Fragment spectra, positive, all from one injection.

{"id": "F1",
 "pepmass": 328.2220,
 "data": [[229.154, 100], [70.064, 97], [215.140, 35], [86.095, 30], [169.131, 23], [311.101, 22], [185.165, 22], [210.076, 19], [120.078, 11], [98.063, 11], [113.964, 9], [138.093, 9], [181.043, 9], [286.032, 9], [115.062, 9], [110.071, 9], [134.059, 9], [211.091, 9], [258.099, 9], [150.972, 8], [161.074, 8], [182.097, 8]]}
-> Likely formula C16H29N3O4 ([M+H]+, ion C16H30N3O4+). Observed at 2.2 min.
Possible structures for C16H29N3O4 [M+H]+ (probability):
  CCC(C)C(NC(=O)C1CCCN1C(=O)C(N)C(C)C)C(=O)O 0.21
  Diprotin B, CC(C)CC(NC(=O)C1CCCN1C(=O)C(N)C(C)C)C(=O)O 0.13
  Ile-Pro-Val, CCC(C)C(N)C(=O)N1CCCC1C(=O)NC(C(=O)O)C(C)C 0.09
  not listed 0.57
Peak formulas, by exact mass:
  70.064 C4H8N+
  86.095 C5H12N+
  110.071 C5H8N3+
  134.059 C8H8NO+
  185.165 C10H21N2O+
  229.154 C11H21N2O3+

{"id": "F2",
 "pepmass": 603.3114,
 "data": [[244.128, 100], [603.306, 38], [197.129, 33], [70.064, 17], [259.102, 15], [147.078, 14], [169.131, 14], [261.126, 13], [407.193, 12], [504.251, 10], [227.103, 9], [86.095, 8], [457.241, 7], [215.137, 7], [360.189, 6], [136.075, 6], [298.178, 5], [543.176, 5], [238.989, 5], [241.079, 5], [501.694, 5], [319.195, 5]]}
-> Best ion formula, uncertain: C29H43N6O8+. Observed at 2.2 min.
Possible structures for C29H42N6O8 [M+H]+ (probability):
  CC(C)C(N)C(=O)N1CCCC1C(=O)NC(Cc1ccc(O)cc1)C(=O)N1CCCC1C(=O)NC(CCC(N)=O)C(=O)O 0.38
  CC(C)C(NC(=O)C1CCCN1)C(=O)NC(Cc1ccc(O)cc1)C(=O)NC(CCC(N)=O)C(=O)N1CCCC1C(=O)O (in silico) 0.03
  not listed 0.59
Peak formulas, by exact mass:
  136.075 C8H10NO+
  147.078 C8H9N3+•
  244.128 C10H18N3O4+
  259.102 C9H15N4O5+
  261.126 C19H17O+
  298.178 C19H24NO2+
  319.195 C13H27N4O5+
  457.241 C24H33N4O5+
  603.306 C29H43N6O8+ precursor

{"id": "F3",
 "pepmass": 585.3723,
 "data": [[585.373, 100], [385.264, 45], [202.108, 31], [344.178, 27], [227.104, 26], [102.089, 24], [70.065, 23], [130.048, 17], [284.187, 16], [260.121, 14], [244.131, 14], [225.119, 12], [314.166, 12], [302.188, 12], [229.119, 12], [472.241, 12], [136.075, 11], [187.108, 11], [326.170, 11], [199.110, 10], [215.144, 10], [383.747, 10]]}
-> Best ion formula, uncertain: C30H53N2O9+. A better scan would help confirm this. Observed at 2.4 min.

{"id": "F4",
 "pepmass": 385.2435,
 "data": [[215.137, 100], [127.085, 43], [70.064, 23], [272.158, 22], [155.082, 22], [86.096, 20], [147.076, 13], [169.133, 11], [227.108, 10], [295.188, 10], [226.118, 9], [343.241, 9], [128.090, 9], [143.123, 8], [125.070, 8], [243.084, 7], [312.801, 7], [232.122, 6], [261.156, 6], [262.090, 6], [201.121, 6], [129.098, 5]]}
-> Best ion formula, uncertain: C18H33N4O5+. This spectrum alone may not be enough to confirm it. Observed at 2.4 min.

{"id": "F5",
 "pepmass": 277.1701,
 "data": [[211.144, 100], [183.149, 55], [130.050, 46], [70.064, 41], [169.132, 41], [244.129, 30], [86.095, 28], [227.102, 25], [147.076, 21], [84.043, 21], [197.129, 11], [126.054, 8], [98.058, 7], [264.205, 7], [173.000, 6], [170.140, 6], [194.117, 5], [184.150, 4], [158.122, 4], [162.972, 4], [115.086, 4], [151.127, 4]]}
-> Fragments with one fitting formula: 86.095 C5H12N+, 84.043 C4H6NO+, 70.064 C4H8N+. Often a marker: 86.095 (leucine or isoleucine immonium), 84.043 (glutamate or glutamine fragment), 70.064 (proline immonium); isomers are possible. Observed at 2.4 min.

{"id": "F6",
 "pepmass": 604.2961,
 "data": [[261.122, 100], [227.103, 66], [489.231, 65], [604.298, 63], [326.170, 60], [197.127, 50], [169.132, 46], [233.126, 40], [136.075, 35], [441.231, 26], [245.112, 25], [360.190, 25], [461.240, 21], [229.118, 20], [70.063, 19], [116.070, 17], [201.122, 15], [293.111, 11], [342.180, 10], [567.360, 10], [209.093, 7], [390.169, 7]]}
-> Likely beta-casochemotide-1, CC(C)C(NC(=O)C1CCCN1C(=O)C(N)Cc1ccc(O)cc1)C(=O)NC(CCC(=O)O)C(=O)N1CCCC1C(=O)O or a close isomer (C29H41N5O9, [M+H]+). Observed at 2.5 min.
Possible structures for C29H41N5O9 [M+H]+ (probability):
  beta-casochemotide-1, CC(C)C(NC(=O)C1CCCN1C(=O)C(N)Cc1ccc(O)cc1)C(=O)NC(CCC(=O)O)C(=O)N1CCCC1C(=O)O 0.77
  not listed 0.23
Peak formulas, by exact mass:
  116.070 C5H10NO2+
  136.075 C8H10NO+
  169.132 C9H17N2O+
  197.127 C10H17N2O2+
  201.122 C9H17N2O3+
  229.118 C10H17N2O4+
  233.126 C11H15N5O+•
  245.112 C10H17N2O5+
  261.122 C14H17N2O3+
  326.170 C15H24N3O5+
  342.180 C19H24N3O3+
  360.190 C19H26N3O4+
  441.231 C20H33N4O7+
  489.231 C24H33N4O7+
  604.298 C29H42N5O9+ precursor

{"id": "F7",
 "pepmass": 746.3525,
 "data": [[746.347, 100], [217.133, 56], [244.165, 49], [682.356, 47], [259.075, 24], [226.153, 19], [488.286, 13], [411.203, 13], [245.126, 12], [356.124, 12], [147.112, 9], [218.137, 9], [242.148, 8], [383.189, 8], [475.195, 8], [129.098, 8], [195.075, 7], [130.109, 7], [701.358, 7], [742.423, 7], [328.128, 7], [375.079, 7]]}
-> Likely formula C35H51N7O9S ([M+H]+, ion C35H52N7O9S+). Class: Polypeptides. A better scan would help confirm this. Observed at 2.5 min.
Possible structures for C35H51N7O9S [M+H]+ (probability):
  CS(=O)CCC(NC(=O)C1CCC(=O)N1)C(=O)N1CCCC1C(=O)NC(Cc1ccccc1)C(=O)N1CCCC1C(=O)NC(CCCCN)C(=O)O (in silico) 0.14
  not listed 0.86
Peak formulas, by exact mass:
  147.112 C6H15N2O2+
  195.075 C9H11N2O3+
  217.133 C13H17N2O+
  242.148 C11H20N3O3+
  244.165 C11H22N3O3+
  701.358 C34H51N7O7S+•
  746.347 C35H52N7O9S+ precursor

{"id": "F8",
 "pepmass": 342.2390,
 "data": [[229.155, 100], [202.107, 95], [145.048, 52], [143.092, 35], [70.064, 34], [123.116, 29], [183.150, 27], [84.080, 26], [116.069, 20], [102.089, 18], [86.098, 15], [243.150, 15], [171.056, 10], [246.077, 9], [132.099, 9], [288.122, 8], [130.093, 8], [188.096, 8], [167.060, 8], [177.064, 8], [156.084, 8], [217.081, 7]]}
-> Best ion formula, uncertain: C17H32N3O4+. Observed at 2.6 min.
Possible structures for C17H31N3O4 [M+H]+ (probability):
  diprotin A, CCC(C)C(N)C(=O)N1CCCC1C(=O)NC(C(=O)O)C(C)CC 0.29
  not listed 0.71
Peak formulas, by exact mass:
  70.064 C4H8N+
  84.080 C5H10N+
  116.069 C5H10NO2+
  123.116 C9H15+
  167.060 C11H7N2+
  171.056 C10H7N2O+
  202.107 C9H16NO4+
  229.155 C11H21N2O3+

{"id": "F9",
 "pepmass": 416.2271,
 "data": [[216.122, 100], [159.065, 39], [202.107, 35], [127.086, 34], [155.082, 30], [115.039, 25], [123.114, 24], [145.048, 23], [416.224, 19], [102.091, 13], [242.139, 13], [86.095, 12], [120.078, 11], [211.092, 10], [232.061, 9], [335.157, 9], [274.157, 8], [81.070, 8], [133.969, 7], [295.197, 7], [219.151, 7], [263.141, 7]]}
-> Likely formula C20H33NO8 ([M+H]+, ion C20H34NO8+). A better scan would help confirm this. Observed at 2.6 min.
Possible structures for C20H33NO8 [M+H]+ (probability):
  COC(=O)CCC(=O)OCCN1C(C)(C)CC(OC(=O)CCC(=O)O)CC1(C)C (in silico) 0.16
  not listed 0.84
Peak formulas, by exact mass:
  81.070 C6H9+
  86.095 C5H12N+
  102.091 C5H12NO+
  115.039 C5H7O3+
  159.065 C7H11O4+
  202.107 C9H16NO4+
  216.122 C10H18NO4+
  242.139 C12H20NO4+
  416.224 C20H34NO8+ precursor

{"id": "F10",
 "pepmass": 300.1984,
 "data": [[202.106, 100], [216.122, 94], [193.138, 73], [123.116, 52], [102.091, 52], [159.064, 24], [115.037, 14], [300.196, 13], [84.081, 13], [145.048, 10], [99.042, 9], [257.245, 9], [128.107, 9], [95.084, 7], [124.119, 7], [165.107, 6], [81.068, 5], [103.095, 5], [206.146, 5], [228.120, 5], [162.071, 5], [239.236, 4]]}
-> Reads as magnesium adduct ion (MgC12H31NO4Na+). Observed at 2.6 min.

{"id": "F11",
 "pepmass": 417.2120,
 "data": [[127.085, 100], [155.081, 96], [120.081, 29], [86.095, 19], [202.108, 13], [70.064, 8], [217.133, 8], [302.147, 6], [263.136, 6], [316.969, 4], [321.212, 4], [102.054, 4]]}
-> Likely formula C21H28N4O5 ([M+H]+, ion C21H29N4O5+). A better scan would help confirm this. Observed at 2.7 min.
Peak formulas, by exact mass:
  86.095 C5H12N+
  102.054 C4H8NO2+
  120.081 C8H10N+
  127.085 C6H11N2O+
  155.081 C7H11N2O2+
  217.133 C13H17N2O+

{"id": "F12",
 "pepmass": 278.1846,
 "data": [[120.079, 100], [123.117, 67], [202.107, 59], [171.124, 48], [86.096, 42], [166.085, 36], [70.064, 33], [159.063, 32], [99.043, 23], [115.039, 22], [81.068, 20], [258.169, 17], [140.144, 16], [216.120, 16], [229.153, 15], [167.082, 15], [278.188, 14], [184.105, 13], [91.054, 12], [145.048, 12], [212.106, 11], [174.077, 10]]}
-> Fragments with one fitting formula: 123.117 C9H15+, 91.054 C7H7+, 86.096 C5H12N+, 70.064 C4H8N+. Often a marker: 86.096 (leucine or isoleucine immonium), 70.064 (proline immonium); isomers are possible. Observed at 2.7 min.

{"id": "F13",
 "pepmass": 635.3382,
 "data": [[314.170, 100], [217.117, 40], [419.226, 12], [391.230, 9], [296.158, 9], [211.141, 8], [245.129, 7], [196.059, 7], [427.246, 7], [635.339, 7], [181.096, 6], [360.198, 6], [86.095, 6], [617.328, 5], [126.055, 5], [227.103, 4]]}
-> Likely formula C30H46N6O9 ([M+H]+, ion C30H47N6O9+). Observed at 2.7 min.
Possible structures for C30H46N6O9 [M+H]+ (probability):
  CC(C)CC(NC(=O)C1CCCN1C(=O)C1CCC(=O)N1)C(=O)N1CCCC1C(=O)N1CCCC1C(=O)NC(C(=O)O)C(C)O (in silico) 0.13
  CCC(C)C(NC(=O)C1CCCN1C(=O)C1CCC(=O)N1)C(=O)N1CCCC1C(=O)N1CCCC1C(=O)NC(C(=O)O)C(C)O (in silico) 0.03
  not listed 0.84
Peak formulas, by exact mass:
  126.055 C6H8NO2+
  181.096 C9H13N2O2+
  196.059 C9H10NO4+
  217.117 C9H17N2O4+
  227.103 C11H11N6+
  314.170 C14H24N3O5+
  617.328 C30H45N6O8+
  635.339 C30H47N6O9+ precursor

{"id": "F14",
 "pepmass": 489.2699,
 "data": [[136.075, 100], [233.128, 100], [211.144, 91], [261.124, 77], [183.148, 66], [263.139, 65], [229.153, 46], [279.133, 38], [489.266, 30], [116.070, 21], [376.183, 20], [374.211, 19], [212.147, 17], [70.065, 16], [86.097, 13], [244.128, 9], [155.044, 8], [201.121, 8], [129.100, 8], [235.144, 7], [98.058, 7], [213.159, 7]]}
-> Tentatively CC(C)CC(N)C(=O)N1CCCC1C(=O)NC(Cc1ccc(O)cc1)C(=O)N1CCCC1C(=O)O or a related isomer (C25H36N4O6, [M+H]+). Observed at 2.7 min.
Possible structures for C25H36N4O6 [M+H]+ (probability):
  CC(C)CC(N)C(=O)N1CCCC1C(=O)NC(Cc1ccc(O)cc1)C(=O)N1CCCC1C(=O)O 0.34
  CCC(C)C(N)C(=O)N1CCCC1C(=O)NC(Cc1ccc(O)cc1)C(=O)N1CCCC1C(=O)O (in silico) 0.06
  not listed 0.60
Peak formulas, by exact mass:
  70.065 C4H8N+
  86.097 C5H12N+
  116.070 C5H10NO2+
  136.075 C8H10NO+
  155.044 C6H7N2O3+
  183.148 C10H19N2O+
  211.144 C11H19N2O2+
  213.159 C11H21N2O2+
  229.153 C11H21N2O3+
  233.128 C13H17N2O2+
  235.144 C13H19N2O2+
  244.128 C10H18N3O4+
  261.124 C17H15N3+•
  263.139 C14H19N2O3+
  279.133 C14H19N2O4+
  374.211 C23H26N4O+•
  489.266 C25H37N4O6+ precursor

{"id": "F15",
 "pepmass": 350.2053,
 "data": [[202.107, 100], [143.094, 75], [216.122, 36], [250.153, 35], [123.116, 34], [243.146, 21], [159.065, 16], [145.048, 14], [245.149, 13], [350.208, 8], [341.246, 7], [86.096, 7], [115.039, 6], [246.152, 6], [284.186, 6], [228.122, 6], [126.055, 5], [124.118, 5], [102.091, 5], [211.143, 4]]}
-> Fragments with one fitting formula: 126.055 C6H8NO2+, 123.116 C9H15+, 86.096 C5H12N+. Observed at 2.9 min.

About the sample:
Organism or sample type: Pseudomonas aeruginosa
Instrument: impact
Strain: PAO1
Time: 72 h
Medium: SCFM1
Study: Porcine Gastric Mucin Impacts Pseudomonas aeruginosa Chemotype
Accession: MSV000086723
